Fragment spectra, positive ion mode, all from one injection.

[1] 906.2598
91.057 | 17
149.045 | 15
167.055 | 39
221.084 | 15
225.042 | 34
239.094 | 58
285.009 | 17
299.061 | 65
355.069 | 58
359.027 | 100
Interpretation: Likely siloxane background ion. (p = 0.95). Retention 13.0 min.

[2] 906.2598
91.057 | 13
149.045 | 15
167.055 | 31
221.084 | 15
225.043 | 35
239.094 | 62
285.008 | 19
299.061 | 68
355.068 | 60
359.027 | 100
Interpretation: Likely siloxane background ion. (p = 0.95). Retention 12.8 min.

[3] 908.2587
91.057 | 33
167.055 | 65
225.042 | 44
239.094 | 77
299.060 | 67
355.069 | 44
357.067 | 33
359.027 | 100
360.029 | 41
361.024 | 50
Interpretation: Likely siloxane background ion. (p = 0.95). Retention 12.8 min.

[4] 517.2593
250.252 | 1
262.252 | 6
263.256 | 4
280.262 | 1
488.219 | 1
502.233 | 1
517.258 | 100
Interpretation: Best ion formula, uncertain: C33H33N4O2+. A better scan would help confirm this. Retention 12.9 min.

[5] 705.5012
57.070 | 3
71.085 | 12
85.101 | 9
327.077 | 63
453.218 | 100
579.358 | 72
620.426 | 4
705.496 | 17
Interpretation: Best ion formula, uncertain: C45H70O4P+. (p = 0.67). Retention 13.2 min.
Possible structures for C45H69O4P [M+H]+ (probability): tris(2-nonylphenyl) phosphate, CCCCCCCCCc1ccccc1OP(=O)(Oc1ccccc1CCCCCCCCC)Oc1ccccc1CCCCCCCCC (0.09) | tris[2-(7-methyloctyl)phenyl] phosphate, CC(C)CCCCCCc1ccccc1OP(=O)(Oc1ccccc1CCCCCCC(C)C)Oc1ccccc1CCCCCCC(C)C (0.07) | tris(4-nonylphenyl) phosphate, CCCCCCCCCc1ccc(OP(=O)(Oc2ccc(CCCCCCCCC)cc2)Oc2ccc(CCCCCCCCC)cc2)cc1 (0.07) | CCCCCCC(C)(C)c1ccc(OP(=O)(Oc2ccc(C(C)(C)CCCCCC)cc2)Oc2ccc(C(C)(C)CCCCCC)cc2)cc1 (in silico) (0.04) | other (0.73)

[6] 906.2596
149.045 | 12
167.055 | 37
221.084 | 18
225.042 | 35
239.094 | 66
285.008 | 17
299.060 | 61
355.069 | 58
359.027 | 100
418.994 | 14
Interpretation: Likely siloxane background ion. (p = 0.95). Retention 13.0 min.

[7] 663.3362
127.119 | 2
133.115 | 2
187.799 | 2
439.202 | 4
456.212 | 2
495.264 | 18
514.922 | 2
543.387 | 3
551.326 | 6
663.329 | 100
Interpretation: Best ion formula, uncertain: C31H47N6O10+. This spectrum alone may not be enough to confirm it. (p = 0.58). Retention 13.0 min.
Possible structures for C31H46N6O10 [M+H]+ (probability): CC(NC(=O)C1CCCN1C(=O)C(NC(=O)C(Cc1ccccc1)NC(=O)C(N)CCC(=O)O)C(C)O)C(=O)NC(C(=O)O)C(C)C (in silico) (0.10) | other (0.90)

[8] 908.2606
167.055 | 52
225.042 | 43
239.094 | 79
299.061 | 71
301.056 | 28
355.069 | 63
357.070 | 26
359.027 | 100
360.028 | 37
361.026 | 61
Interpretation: Likely siloxane background ion. (p = 0.95). Retention 13.1 min.

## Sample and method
Source given for the study: environmental samples
Acquired on: LTQ Orbitrap Elite
Preparation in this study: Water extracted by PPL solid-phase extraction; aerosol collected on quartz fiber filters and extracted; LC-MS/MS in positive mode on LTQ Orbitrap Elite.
Latitude and longitude as deposited: 32.54 N, 117.13 W
Extract: PPL solid-phase extraction
Site: Border Field
Material: seawater or river water
Method: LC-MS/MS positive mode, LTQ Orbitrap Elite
Setting: surf zone
Data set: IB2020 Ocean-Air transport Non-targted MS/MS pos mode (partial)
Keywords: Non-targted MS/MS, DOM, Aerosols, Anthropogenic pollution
